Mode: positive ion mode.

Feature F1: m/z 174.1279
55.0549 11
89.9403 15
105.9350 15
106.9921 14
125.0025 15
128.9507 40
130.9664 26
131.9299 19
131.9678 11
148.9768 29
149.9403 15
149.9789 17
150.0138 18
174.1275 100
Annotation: Unknown. Elutes at 18.4 min.

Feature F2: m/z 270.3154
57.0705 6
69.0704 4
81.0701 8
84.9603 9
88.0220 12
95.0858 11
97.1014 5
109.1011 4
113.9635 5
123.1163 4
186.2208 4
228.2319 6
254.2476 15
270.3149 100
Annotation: Ion formula probably C18H40N+. Elutes at 18.4 min.

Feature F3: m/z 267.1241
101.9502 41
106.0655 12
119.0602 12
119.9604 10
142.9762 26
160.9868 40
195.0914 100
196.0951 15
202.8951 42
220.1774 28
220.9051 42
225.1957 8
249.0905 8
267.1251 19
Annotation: Small ions: 119.0602 C7H7N2+, 106.0655 C7H8N+. Elutes at 18.4 min.

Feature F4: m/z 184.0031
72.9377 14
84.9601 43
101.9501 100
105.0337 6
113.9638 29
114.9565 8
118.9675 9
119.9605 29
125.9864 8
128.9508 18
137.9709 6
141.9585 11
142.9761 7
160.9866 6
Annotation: Likely inorganic or metal-containing ion. Confidence 0.80. Elutes at 18.5 min.

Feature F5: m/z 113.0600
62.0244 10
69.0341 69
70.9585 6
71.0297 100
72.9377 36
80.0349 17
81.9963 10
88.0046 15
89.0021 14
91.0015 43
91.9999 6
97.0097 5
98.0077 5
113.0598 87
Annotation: Ion formula probably C6H9O2+. The call may need more than this one scan. Some main peaks are unassigned, so the spectrum may be mixed. Elutes at 18.5 min.

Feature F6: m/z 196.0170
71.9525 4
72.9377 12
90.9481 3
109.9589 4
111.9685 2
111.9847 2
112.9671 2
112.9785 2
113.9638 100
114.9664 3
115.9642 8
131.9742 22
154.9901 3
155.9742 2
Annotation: Likely inorganic or metal-containing ion. Confidence 0.80. Elutes at 18.5 min.

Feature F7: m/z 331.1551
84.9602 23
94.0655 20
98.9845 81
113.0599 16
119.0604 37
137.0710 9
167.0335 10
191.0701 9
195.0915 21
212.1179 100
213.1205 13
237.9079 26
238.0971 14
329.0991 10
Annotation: Ion formula probably C20H19N4O+. Likely class: Benzene and substituted derivatives. Confidence 0.69. Elutes at 18.5 min.
Candidates for C20H18N4O [M+H]+, with the chance of each: 1-(N,N'-diphenylcarbamimidoyl)-3-phenylurea, O=C(NC(=Nc1ccccc1)Nc1ccccc1)Nc1ccccc1: 33%; other: 67%
Assigned peaks: 238.0971 C14H12N3O+ (C6H7N lost); 212.1179 C13H14N3+ (C7H5NO lost); 195.0915 C13H11N2+ (C7H8N2O lost); 137.0710 C7H9N2O+ (C13H10N2 lost); 119.0604 C7H7N2+; 94.0655 C6H8N+

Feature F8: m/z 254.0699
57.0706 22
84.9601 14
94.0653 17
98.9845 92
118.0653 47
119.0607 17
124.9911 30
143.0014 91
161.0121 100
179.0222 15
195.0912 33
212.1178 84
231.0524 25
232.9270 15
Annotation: Small ions: 119.0607 C7H7N2+, 118.0653 C8H8N+, 94.0653 C6H8N+. Elutes at 18.5 min.

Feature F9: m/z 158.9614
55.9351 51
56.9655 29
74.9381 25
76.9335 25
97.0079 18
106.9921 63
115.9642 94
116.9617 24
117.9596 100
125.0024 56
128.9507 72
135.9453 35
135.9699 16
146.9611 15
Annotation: Likely inorganic or metal-containing ion. Confidence 0.80. Elutes at 18.5 min.

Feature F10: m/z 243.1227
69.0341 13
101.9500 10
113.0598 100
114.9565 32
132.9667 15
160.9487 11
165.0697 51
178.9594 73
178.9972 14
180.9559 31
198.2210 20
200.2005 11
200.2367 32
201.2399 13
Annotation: Small ions: 113.0598 C6H9O2+. Elutes at 18.6 min.

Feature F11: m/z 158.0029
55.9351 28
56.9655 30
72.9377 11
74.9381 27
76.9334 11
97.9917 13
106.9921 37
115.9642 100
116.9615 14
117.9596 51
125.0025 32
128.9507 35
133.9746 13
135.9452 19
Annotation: Likely inorganic or metal-containing ion. Confidence 0.80. Elutes at 18.6 min.

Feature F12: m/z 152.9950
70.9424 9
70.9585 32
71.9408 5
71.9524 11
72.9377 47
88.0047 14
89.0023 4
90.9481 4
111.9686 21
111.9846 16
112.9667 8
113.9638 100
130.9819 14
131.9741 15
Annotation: Likely inorganic or metal-containing ion. Confidence 0.80. Elutes at 18.6 min.

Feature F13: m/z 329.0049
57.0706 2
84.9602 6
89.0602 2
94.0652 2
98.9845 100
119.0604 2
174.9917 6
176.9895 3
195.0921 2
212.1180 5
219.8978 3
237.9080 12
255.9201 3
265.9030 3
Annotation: Ranked ion formulas (unconfirmed): C12H10O9P+ 0.28. Elutes at 18.6 min.

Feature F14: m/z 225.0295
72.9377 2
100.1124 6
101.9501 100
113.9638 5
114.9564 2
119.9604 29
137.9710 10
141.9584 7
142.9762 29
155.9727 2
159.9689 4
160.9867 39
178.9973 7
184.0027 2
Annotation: Likely inorganic or metal-containing ion. Confidence 0.80. Elutes at 18.7 min.

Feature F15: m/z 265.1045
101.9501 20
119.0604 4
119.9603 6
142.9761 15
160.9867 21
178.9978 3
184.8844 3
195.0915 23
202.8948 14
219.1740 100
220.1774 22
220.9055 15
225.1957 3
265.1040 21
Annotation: Ion formula probably C12H18NaO5+. Another ion of the same compound would help confirm this. Some main peaks are unassigned, so the spectrum may be mixed. Elutes at 18.7 min.

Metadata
Source: Nelumbo nucifera
MS platform: Q Exactive
Study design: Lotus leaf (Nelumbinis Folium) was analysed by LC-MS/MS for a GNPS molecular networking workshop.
Material: leaf
Method: Q Exactive
Dataset: Workshop molecular network
Tags: Lotus leaf (Nelumbinis Folium), GNPS
